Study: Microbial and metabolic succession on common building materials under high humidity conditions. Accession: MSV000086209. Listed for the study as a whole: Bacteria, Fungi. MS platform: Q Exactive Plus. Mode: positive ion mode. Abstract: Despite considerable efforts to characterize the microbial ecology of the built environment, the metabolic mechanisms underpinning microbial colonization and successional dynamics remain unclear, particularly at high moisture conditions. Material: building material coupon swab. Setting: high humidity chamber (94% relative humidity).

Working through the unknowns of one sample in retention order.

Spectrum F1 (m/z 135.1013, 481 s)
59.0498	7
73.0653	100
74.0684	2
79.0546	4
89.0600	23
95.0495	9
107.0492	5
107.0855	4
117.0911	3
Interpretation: [M+H]+ of C6H14O3, probably 2-(2-Ethoxyethoxy)ethanol, CCOCCOCCO. Class: Organooxygen compounds.
Ranked candidates for C6H14O3 [M+H]+: 2-(2-Ethoxyethoxy)ethanol, CCOCCOCCO (80%); other (20%)
Peak assignments: 59.0498 C3H7O+ (loss of C3H8O2); 73.0653 C4H9O+ (*CCOCC); 89.0600 C4H9O2+ (loss of C2H6O)

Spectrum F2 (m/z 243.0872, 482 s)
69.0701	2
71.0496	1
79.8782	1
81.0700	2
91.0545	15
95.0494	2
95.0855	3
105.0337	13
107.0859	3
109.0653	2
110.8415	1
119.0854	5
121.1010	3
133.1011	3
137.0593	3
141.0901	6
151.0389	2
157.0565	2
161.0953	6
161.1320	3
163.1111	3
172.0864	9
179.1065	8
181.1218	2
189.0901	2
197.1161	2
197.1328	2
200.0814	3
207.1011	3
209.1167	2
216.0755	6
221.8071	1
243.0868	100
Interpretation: Best ion formula, uncertain: C12H11N4O2+.
Ranked candidates for C12H10N4O2 [M+H]+: lumichrome, Cc1cc2nc3[nH]c(=O)[nH]c(=O)c3nc2cc1C (26%); other (74%)
Peak assignments: 71.0496 C4H7O+; 91.0545 C7H7+; 95.0494 C6H7O+; 105.0337 C7H5O+; 119.0854 C9H11+; 137.0593 C8H9O2+; 161.0953 C9H11N3+•; 172.0864 C10H10N3+ (loss of C2HNO2); 189.0901 C10H11N3O+•; 200.0814 C11H10N3O+ (loss of HNCO); 243.0868 C12H11N4O2+ (precursor)

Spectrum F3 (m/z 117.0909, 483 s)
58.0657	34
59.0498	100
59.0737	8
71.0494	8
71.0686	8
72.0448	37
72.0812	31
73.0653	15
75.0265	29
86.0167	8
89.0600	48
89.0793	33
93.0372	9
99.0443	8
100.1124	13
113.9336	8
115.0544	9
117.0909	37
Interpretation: Best ion formula, uncertain: C6H13O2+.

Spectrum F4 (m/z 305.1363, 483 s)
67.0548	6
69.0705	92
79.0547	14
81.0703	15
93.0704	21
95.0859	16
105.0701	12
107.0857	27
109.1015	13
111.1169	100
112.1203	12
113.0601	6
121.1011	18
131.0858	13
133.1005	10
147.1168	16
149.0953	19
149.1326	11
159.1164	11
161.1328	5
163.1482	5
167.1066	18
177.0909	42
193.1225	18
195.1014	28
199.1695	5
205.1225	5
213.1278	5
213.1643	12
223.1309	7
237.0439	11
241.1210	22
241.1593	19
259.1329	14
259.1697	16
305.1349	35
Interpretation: Ion C17H21O5+, likely [M+H]+ of C17H20O5; structure open. A better scan would help confirm this.
Ranked candidates for C17H20O5 [M+H]+: CC1(C(=O)O)CCCC2(C)c3ccc(O)c(O)c3C(=O)CC12 (in silico) (11%); other (89%)
Peak assignments: 67.0548 C5H7+; 69.0705 C5H9+; 79.0547 C6H7+; 81.0703 C6H9+; 93.0704 C7H9+; 95.0859 C7H11+; 105.0701 C8H9+; 107.0857 C8H11+; 109.1015 C8H13+; 111.1169 C8H15+; 113.0601 C6H9O2+; 121.1011 C9H13+; 131.0858 C10H11+; 133.1005 C10H13+; 147.1168 C11H15+; 149.0953 C10H13O+; 149.1326 C11H17+; 159.1164 C12H15+; 161.1328 C12H17+; 167.1066 C10H15O2+; 177.0909 C11H13O2+; 193.1225 C12H17O2+; 195.1014 C11H15O3+; 205.1225 C13H17O2+; 213.1278 C15H17O+ (loss of C2H4O4); 259.1329 C16H19O3+ (loss of CH2O2)

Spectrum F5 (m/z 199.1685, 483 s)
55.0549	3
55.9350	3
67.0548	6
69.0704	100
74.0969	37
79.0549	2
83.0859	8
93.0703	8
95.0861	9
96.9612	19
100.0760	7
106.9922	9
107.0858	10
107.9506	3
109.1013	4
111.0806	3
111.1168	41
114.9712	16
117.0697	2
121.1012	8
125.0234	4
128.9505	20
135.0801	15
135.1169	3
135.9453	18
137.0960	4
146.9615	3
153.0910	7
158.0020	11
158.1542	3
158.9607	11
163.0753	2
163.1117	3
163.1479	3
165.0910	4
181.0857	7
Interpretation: The ion is C12H23O2+. A better scan would help confirm this.
Peak assignments: 67.0548 C5H7+; 69.0704 C5H9+; 83.0859 C6H11+; 93.0703 C7H9+; 95.0861 C7H11+; 107.0858 C8H11+ (loss of C4H12O2); 111.1168 C8H15+ (loss of C4H8O2); 121.1012 C9H13+ (loss of C3H10O2)

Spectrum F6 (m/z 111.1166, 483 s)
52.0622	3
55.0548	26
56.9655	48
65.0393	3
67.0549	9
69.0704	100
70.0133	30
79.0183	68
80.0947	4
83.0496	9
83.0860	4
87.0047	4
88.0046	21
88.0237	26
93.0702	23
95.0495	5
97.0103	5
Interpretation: The ion is C8H15+. A better scan would help confirm this.

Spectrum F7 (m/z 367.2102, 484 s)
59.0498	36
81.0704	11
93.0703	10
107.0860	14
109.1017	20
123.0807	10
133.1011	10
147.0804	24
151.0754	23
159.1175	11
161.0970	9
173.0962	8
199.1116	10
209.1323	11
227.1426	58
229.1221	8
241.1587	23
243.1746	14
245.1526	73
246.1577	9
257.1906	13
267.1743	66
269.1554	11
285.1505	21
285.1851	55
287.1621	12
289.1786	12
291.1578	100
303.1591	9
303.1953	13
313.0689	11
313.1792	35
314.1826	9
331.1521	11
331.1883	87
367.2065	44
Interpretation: Ion C20H31O6+, likely [M+H]+ of C20H30O6; structure open.
Ranked candidates for C20H30O6 [M+H]+: Aquilarabietic acid E, CC1(C(=O)O)CCCC2(C)C3=C(C(=O)CC12)C(O)C(O)(C(C)(C)O)CC3 (15%); CC1(C(=O)O)CCCC2(C)C3CC(O)C(O)(C(C)(C)O)C=C3C(=O)CC12 (5%); other (80%)
Peak assignments: 59.0498 C3H7O+; 81.0704 C6H9+; 93.0703 C7H9+; 107.0860 C8H11+; 109.1017 C8H13+; 123.0807 C8H11O+; 133.1011 C10H13+; 147.0804 C10H11O+; 151.0754 C9H11O2+; 159.1175 C12H15+; 161.0970 C11H13O+; 173.0962 C12H13O+; 199.1116 C14H15O+; 241.1587 C17H21O+; 243.1746 C17H23O+; 245.1526 C16H21O2+; 257.1906 C18H25O+; 267.1743 C19H23O+; 285.1851 C19H25O2+ (loss of CH6O4); 303.1591 C18H23O4+ (loss of C2H8O2); 303.1953 C19H27O3+ (loss of CH2O2 + H2O); 313.1792 C20H25O3+ (loss of 3 H2O)

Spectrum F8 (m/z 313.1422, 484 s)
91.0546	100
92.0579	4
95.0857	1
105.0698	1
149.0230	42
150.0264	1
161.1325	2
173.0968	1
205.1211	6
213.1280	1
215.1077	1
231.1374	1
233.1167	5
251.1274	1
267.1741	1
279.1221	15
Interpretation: Tentatively Benzyl butyl phthalate, CCCCOC(=O)c1ccccc1C(=O)OCc1ccccc1 or a related isomer (C19H20O4, [M+H]+).
Ranked candidates for C19H20O4 [M+H]+: Benzyl butyl phthalate, CCCCOC(=O)c1ccccc1C(=O)OCc1ccccc1 (52%); other (48%)
Peak assignments: 91.0546 C7H7+; 149.0230 C8H5O3+; 233.1167 C14H17O3+ (loss of C5H4O)

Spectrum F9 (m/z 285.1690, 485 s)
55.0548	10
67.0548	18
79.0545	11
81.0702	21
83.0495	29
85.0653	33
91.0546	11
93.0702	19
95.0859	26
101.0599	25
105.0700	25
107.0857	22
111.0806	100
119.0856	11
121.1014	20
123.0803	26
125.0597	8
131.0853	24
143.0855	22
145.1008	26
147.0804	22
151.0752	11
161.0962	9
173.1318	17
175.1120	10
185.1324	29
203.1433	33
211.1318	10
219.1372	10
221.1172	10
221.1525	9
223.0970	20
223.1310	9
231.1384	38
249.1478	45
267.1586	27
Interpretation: Ion C15H25O5+, likely [M+H]+ of C15H24O5; structure open.
Peak assignments: 55.0548 C4H7+; 67.0548 C5H7+; 79.0545 C6H7+; 81.0702 C6H9+; 83.0495 C5H7O+; 85.0653 C5H9O+; 91.0546 C7H7+; 93.0702 C7H9+; 95.0859 C7H11+; 101.0599 C5H9O2+; 105.0700 C8H9+; 107.0857 C8H11+; 111.0806 C7H11O+; 119.0856 C9H11+; 121.1014 C9H13+; 123.0803 C8H11O+; 125.0597 C7H9O2+; 131.0853 C10H11+; 143.0855 C11H11+; 145.1008 C11H13+; 147.0804 C10H11O+; 151.0752 C9H11O2+; 173.1318 C13H17+; 175.1120 C12H15O+; 185.1324 C14H17+; 203.1433 C14H19O+ (loss of CH6O4); 219.1372 C14H19O2+ (loss of CH6O3); 221.1172 C13H17O3+ (loss of C2H8O2); 223.0970 C12H15O4+ (loss of C3H10O); 231.1384 C15H19O2+ (loss of 3 H2O); 249.1478 C15H21O3+ (loss of 2 H2O); 267.1586 C15H23O4+ (loss of H2O)

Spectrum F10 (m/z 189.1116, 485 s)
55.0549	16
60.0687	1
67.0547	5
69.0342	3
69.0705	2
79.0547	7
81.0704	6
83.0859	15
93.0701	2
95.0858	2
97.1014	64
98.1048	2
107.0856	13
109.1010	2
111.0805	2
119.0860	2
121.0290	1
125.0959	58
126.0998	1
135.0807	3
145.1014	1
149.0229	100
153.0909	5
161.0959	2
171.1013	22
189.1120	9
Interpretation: [M+H]+ of C9H16O4; best candidate, uncertain: Azelaic acid, O=C(O)CCCCCCCC(=O)O. Class: Fatty Acyls.
Ranked candidates for C9H16O4 [M+H]+: Azelaic acid, O=C(O)CCCCCCCC(=O)O (64%); other (36%)
Peak assignments: 55.0549 C4H7+; 67.0547 C5H7+; 79.0547 C6H7+; 81.0704 C6H9+; 83.0859 C6H11+; 97.1014 C7H13+ (loss of C2H4O4); 107.0856 C8H11+ (loss of CH6O4); 125.0959 C8H13O+ (loss of CH2O2 + H2O); 153.0909 C9H13O2+ (loss of 2 H2O); 171.1013 C9H15O3+ (loss of H2O); 189.1120 C9H17O4+ (precursor)

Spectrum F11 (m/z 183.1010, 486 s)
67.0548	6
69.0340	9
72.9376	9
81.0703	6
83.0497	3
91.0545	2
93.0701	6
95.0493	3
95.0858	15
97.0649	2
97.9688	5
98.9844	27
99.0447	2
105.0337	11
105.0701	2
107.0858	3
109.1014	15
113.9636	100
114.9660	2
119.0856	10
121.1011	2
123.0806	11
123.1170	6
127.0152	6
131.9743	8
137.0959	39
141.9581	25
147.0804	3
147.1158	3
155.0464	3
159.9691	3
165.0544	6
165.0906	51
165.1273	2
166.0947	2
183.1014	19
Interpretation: Ion C10H15O3+, likely [M+H]+ of C10H14O3; structure open.

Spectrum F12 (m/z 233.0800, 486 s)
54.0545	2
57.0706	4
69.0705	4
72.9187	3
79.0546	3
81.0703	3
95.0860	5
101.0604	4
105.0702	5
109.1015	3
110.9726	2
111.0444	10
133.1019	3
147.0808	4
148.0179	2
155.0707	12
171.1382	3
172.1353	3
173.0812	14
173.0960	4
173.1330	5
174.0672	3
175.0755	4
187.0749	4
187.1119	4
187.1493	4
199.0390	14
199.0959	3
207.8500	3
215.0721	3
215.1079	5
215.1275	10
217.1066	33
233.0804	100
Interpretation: The ion is C13H13O4+. A better scan would help confirm this.

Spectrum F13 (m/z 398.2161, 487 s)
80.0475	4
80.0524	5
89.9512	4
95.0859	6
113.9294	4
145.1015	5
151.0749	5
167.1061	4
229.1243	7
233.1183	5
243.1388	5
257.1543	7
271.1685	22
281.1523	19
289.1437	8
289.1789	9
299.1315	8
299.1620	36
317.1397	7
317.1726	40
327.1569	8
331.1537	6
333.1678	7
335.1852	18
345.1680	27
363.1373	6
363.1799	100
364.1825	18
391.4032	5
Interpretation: Best ion formula, uncertain: C20H32NO7+. This ion alone may not settle the call.

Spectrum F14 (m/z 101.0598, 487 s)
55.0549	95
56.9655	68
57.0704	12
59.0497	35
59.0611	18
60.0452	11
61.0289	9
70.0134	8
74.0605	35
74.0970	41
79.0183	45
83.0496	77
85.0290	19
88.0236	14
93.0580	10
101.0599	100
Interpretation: Ion C5H9O2+, likely [M+H]+ of C5H8O2; structure open.

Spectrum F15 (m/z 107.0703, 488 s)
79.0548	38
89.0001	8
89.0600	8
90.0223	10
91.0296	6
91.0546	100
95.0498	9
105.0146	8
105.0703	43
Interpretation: The ion is C4H11O3+. A better scan would help confirm this. Much of the strong signal is not assigned to this ion.

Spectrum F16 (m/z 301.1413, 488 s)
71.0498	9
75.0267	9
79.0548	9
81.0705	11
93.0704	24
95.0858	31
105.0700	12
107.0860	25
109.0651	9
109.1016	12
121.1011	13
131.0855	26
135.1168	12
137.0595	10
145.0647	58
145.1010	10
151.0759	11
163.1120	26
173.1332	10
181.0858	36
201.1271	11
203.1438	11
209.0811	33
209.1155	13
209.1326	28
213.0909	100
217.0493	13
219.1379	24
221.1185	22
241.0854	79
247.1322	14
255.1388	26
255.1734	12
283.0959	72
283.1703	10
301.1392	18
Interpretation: Best ion formula, uncertain: C18H21O4+. A better scan would help confirm this.
Peak assignments: 71.0498 C4H7O+; 79.0548 C6H7+; 81.0705 C6H9+; 93.0704 C7H9+; 95.0858 C7H11+; 105.0700 C8H9+; 107.0860 C8H11+; 109.0651 C7H9O+; 109.1016 C8H13+; 121.1011 C9H13+; 131.0855 C10H11+; 135.1168 C10H15+; 137.0595 C8H9O2+; 145.0647 C10H9O+; 145.1010 C11H13+; 151.0759 C9H11O2+; 163.1120 C11H15O+; 173.1332 C13H17+; 181.0858 C10H13O3+; 201.1271 C14H17O+; 203.1438 C14H19O+ (loss of C4H2O3); 209.0811 C11H13O4+ (loss of C7H8); 209.1326 C16H17+ (loss of C2H4O4); 213.0909 C14H13O2+ (loss of C4H8O2); 217.0493 C12H9O4+ (loss of C6H12); 219.1379 C14H19O2+ (loss of C4H2O2); 221.1185 C13H17O3+ (loss of C5H4O); 241.0854 C15H13O3+ (loss of C3H8O); 247.1322 C15H19O3+ (loss of C3H2O); 255.1388 C17H19O2+ (loss of CH2O2)
